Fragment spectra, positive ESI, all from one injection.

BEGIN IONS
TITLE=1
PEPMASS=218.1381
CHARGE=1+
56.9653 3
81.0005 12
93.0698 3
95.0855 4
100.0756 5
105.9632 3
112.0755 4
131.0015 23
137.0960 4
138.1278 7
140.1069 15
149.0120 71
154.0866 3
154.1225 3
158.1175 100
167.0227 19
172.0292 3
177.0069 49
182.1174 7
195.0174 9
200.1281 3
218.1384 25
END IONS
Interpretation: Tentative composition C10H20NO4+. Much of the strong signal is not assigned to this ion. RT = 2.6 min

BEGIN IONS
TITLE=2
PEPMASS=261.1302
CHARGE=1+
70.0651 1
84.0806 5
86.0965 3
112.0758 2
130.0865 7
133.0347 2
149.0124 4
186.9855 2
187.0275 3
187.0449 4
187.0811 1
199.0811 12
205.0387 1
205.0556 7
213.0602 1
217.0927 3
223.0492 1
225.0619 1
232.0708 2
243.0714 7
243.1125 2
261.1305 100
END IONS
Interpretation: Low-mass fragments fit 84.0806 C5H10N+, 70.0651 C4H8N+. Often a marker: 84.0806 (lysine or pipecolate immonium); isomers are possible. No confident formula. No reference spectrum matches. RT = 2.6 min

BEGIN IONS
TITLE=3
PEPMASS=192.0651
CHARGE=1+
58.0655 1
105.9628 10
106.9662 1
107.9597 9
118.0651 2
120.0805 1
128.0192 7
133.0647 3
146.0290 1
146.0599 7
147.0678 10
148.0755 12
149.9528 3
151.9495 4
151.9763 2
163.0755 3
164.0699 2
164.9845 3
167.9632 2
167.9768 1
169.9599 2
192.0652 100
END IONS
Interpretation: Tentative composition C10H10NO3+. Possibly formed in the source. RT = 2.6 min

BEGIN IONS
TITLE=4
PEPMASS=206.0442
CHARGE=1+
123.9547 8
141.9652 1
145.0649 3
146.0594 6
164.0214 3
178.0498 69 C9H8NO3+
188.0704 11
189.0734 1
206.0446 100 precursor
END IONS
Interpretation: [M+H]+ of C10H7NO4, probably xanthurenic acid, O=C(O)c1cc(O)c2cccc(O)c2n1. Class: Quinolines and derivatives. Estimated probability 0.72. RT = 2.6 min.
Chance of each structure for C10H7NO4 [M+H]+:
- xanthurenic acid, O=C(O)c1cc(O)c2cccc(O)c2n1, p=72%
- none of these, p=28%

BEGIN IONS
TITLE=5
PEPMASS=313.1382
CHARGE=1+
84.0808 11 C5H10N+
192.1014 21 C11H14NO2+
193.0975 10 C10H13N2O2+
208.0964 22 C11H14NO3+
211.0751 10
217.0495 12 C12H9O4+
217.0969 12 C12H13N2O2+
218.0812 22 C12H12NO3+
225.0903 11
229.0858 11
235.1075 34 C12H15N2O3+
236.0915 100 C12H14NO4+
249.0907 32
250.1072 23 C13H16NO4+
253.0855 36
260.0914 82 C14H14NO4+
267.1012 25
271.0960 35
277.0854 13
278.1021 54 C14H16NO5+
285.1120 13
295.0957 54
END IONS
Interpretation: Tentative composition C14H21N2O6+. Estimated probability 0.63. RT = 2.7 min

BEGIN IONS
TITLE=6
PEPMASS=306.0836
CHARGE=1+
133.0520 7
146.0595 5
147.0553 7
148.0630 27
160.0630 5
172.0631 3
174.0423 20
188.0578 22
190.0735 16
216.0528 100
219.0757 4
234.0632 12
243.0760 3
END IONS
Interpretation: Losses from the precursor: C5H8O4 to 174.0423. Formula candidates: C10H17N3O6P+ (score 0.51, explains 96%); C11H17ClN3O5+ (score 0.10, explains 100%). Top candidate: [M+H]+ of C10H16N3O6P. Under C10H17N3O6P+: fragment formulas: 234.0632 C7H13N3O4P+, 216.0528 C7H11N3O3P+, 147.0553 C8H7N2O+, 146.0595 C9H8NO+. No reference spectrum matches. RT = 2.8 min

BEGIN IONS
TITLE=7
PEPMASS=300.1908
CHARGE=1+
70.0651 6 C4H8N+
71.0493 6 C4H7O+
74.0599 4 C3H8NO+
84.0810 10 C5H10N+
86.0966 9 C5H12N+
89.0595 6
100.0753 4 C5H10NO+
116.0707 5 C5H10NO2+
120.0817 3 C8H10N+
184.0606 14 C8H10NO4+
210.1600 4 C11H20N3O+
241.0156 4
254.1023 4
254.1855 5 C13H24N3O2+
256.1657 19 C12H22N3O3+
259.0264 5
264.0865 4
282.0986 19
282.1717 4
283.0581 5
283.1080 10
300.1912 100 precursor
END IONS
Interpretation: Tentative composition C14H26N3O4+. Estimated probability 0.59. RT = 2.8 min.
Chance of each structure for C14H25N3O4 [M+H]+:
- Leu-Ala-Pro, CC(C)CC(N)C(=O)NC(C)C(=O)N1CCCC1C(=O)O, p=14%
- Ala-Ile-Pro, CCC(C)C(NC(=O)C(C)N)C(=O)N1CCCC1C(=O)O, p=4%
- Ala-Leu-Pro, CC(C)CC(NC(=O)C(C)N)C(=O)N1CCCC1C(=O)O, p=3%
- none of these, p=79%

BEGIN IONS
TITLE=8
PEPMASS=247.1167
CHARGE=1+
55.0546 68 C4H7+
57.0338 53 C3H5O+
59.0494 6 C3H7O+
68.9283 3
69.0336 62 C4H5O+
71.0129 4 C3H3O2+
71.0492 3
73.0647 34 C4H9O+
75.0442 11 C3H7O2+
83.0491 64 C5H7O+
84.0810 7
85.0284 61 C4H5O2+
87.0439 4
99.0441 26 C5H7O2+
100.0756 19
101.0596 100 C5H9O2+
103.0389 12 C4H7O3+
111.0440 54 C6H7O2+
129.0549 46 C6H9O3+
147.0649 25 C6H11O4+
201.1267 3
229.0192 7
END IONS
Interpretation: Tentative composition C11H19O6+. Estimated probability 0.81. RT = 2.8 min

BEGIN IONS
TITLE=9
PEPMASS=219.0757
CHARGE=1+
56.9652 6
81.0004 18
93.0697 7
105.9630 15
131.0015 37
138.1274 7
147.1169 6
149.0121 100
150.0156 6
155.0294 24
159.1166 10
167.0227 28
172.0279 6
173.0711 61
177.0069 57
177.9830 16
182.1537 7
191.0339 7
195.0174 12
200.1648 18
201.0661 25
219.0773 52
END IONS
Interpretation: Tentative composition C11H11N2O3+. The call may need more than this one scan. RT = 3.0 min

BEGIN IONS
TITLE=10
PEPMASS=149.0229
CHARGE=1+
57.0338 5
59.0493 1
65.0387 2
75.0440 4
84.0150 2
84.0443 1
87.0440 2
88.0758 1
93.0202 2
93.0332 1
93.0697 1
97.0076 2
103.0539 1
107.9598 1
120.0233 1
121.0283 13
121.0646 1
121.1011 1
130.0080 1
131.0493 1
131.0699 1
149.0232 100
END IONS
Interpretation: Tentative composition C8H5O3+. RT = 3.1 min

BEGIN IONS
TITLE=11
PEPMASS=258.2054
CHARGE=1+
57.0337 1
69.0698 1
95.0853 1
100.0758 1
101.0597 1
104.1068 3 C5H14NO+
124.0760 2 C7H10NO+
131.0017 2
139.0753 1
149.0122 11
166.0859 1
166.9780 3
167.0226 2
177.0065 4
184.9888 6
212.0914 1
217.0515 1
222.1848 3 C14H24NO+
223.0490 5
240.1956 39 C14H26NO2+
258.2061 100 precursor
END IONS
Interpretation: Tentative composition C14H28NO3+. Estimated probability 0.51. RT = 3.2 min

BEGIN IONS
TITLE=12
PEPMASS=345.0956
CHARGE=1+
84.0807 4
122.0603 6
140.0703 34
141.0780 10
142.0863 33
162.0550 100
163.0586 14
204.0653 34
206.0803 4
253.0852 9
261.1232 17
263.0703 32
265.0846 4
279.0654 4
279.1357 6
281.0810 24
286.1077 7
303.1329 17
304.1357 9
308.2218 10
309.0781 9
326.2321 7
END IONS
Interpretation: The ion is C18H17O7+. This scan alone may not settle the call. Much of the strong signal is not assigned to this ion. RT = 3.2 min

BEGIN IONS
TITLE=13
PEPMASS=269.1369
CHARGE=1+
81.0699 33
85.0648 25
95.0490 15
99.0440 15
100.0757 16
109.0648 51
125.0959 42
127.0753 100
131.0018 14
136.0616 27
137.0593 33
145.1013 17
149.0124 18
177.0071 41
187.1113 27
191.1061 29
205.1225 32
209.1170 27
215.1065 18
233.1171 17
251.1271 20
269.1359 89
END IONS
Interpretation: Losses from the precursor: H2O to 251.1271, 3 H2O to 215.1065, C2H4O2 to 209.1170, CH2O2 + H2O to 205.1225. Low-mass fragments fit 145.1013 C11H13+, 136.0616 C5H6N5+, 127.0753 C7H11O2+, 125.0959 C8H13O+, 109.0648 C7H9O+, 100.0757 C5H10NO+, 99.0440 C5H7O2+, 95.0490 C6H7O+, 85.0648 C5H9O+, 81.0699 C6H9+. Often a marker: 136.0616 (protonated adenine); isomers are possible. No confident formula. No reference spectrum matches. RT = 3.3 min

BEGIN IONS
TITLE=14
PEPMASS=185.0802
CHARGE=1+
84.9597 8
93.0698 8 C7H9+
95.0854 10 C7H11+
105.0695 3
107.0853 2
110.0597 3
111.0436 3
111.0804 11 C7H11O+
121.0648 16 C8H9O+
123.0803 22 C8H11O+
124.0757 40
125.0790 7
125.0959 3
138.0913 14
139.0752 100 C8H11O2+
143.9191 6
149.0596 7 C9H9O2+
161.9296 2
163.0178 3
166.0862 16
167.0702 40 C9H11O3+
185.0806 28 precursor
END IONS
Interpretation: Likely formula C9H12O4 ([M+H]+, ion C9H13O4+). Estimated probability 0.82. RT = 3.3 min

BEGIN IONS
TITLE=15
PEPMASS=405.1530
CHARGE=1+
70.0652 3
84.0808 3
114.0549 10
149.0596 100 C9H9O2+
171.0806 6 C12H11O+
187.1119 15 C13H15O+
197.0962 3
213.0904 3
215.1067 15 C14H15O2+
233.1167 4
241.0855 3
277.1057 2
295.1309 6
305.1174 3
307.1304 3
323.1278 13 C20H19O4+
333.1108 6 C21H17O4+
351.1222 14 C21H19O5+
END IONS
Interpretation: Likely formula C21H24O8 ([M+H]+, ion C21H25O8+). Estimated probability 0.78. RT = 3.3 min

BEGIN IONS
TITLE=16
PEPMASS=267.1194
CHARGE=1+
69.0700 6 C5H9+
79.0542 4 C6H7+
81.0699 7 C6H9+
93.0699 4 C7H9+
95.0492 4 C6H7O+
97.0648 10 C6H9O+
99.0440 11 C5H7O2+
99.0806 7 C6H11O+
107.0491 7 C7H7O+
107.0853 6 C8H11+
109.0648 9 C7H9O+
121.0643 4 C8H9O+
123.0804 9 C8H11O+
125.0595 7 C7H9O2+
127.0754 8 C7H11O2+
135.0441 21 C8H7O2+
169.0860 15 C9H13O3+
185.0956 4
189.0906 6 C12H13O2+
203.1063 9
249.1097 15 C12H18NaO4+
267.1201 100 precursor
END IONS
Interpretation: Tentative composition C12H20NaO5+. Estimated probability 0.61. RT = 3.4 min

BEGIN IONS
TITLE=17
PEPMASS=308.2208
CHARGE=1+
55.0544 3 C4H7+
70.0650 3 C4H8N+
100.0754 6 C5H10NO+
101.0596 24 C5H9O2+
107.0852 7 C8H11+
109.0645 4 C7H9O+
116.0704 10 C5H10NO2+
118.0862 58 C5H12NO2+
121.1010 4 C9H13+
124.0755 7 C7H10NO+
133.1011 63 C10H13+
134.1040 3
135.0803 14 C9H11O+
135.1161 3 C10H15+
137.0961 52 C9H13O+
149.1323 8 C11H17+
173.1317 8 C13H17+
191.1421 9 C13H19O+
264.1943 3
290.1394 3
290.1745 3
308.2209 100 precursor
END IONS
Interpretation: Likely formula C18H29NO3 ([M+H]+, ion C18H30NO3+). Estimated probability 0.75. RT = 3.4 min

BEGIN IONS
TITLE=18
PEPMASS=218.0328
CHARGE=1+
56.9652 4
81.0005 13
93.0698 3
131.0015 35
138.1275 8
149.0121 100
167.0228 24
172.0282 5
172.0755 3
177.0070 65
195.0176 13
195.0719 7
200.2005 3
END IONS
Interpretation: Likely metal adduct ion. Estimated probability 0.84. RT = 3.4 min

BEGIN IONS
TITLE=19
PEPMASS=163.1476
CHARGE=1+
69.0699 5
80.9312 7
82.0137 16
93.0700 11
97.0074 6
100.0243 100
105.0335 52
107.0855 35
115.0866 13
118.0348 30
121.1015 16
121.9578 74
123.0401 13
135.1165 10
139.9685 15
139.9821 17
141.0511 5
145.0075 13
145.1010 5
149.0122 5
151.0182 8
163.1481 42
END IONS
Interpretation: The ion is C12H19+. This scan alone may not settle the call. Much of the strong signal is not assigned to this ion. RT = 3.5 min

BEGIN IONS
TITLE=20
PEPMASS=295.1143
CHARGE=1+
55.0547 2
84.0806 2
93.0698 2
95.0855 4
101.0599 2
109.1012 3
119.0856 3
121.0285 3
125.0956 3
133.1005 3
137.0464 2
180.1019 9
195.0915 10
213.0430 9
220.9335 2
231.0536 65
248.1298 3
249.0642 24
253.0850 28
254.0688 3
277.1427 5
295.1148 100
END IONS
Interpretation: Tentative composition C13H20NaO6+. Another ion of the same compound would help confirm this. RT = 3.5 min

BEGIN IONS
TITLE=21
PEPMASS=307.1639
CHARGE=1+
55.0547 2
81.0699 2
84.0806 2
95.0855 3
109.0644 3
121.0646 2
124.0756 7 C7H10NO+
126.0910 6 C7H12NO+
136.0754 3
138.0913 34 C8H12NO+
150.0550 5 C8H8NO2+
152.0705 17 C8H10NO2+
164.0705 100 C9H10NO2+
166.0858 3
167.0676 6
170.0812 3
182.0811 22 C9H12NO3+
217.1305 3
241.9669 3
261.1021 3
289.1063 3
289.1416 11
END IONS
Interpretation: Tentative composition C16H23N2O4+. Estimated probability 0.72. RT = 3.6 min

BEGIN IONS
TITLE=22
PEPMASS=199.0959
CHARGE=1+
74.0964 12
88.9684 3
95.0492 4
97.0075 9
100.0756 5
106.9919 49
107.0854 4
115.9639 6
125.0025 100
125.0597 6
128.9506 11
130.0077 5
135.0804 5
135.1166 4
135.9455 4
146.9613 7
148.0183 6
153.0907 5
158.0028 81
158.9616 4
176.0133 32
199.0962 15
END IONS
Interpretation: Tentative composition C10H15O4+. Another ion of the same compound would help confirm this. Much of the strong signal is not assigned to this ion. RT = 3.6 min

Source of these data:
Source: Equus quagga boehmi
MS platform: Q Exactive
Preparation in this study: Feces (10% w/v in anaerobic PBS-glycerol) extracted overnight in 50% methanol; foods given in vitro pepsin/pancreatin digestion. Acquity UPLC I-Class coupled to Q Exactive Orbitrap, DDA.
Extract: 50% methanol
Material: feces
Method: LC-MS/MS, Q Exactive, DDA
Study: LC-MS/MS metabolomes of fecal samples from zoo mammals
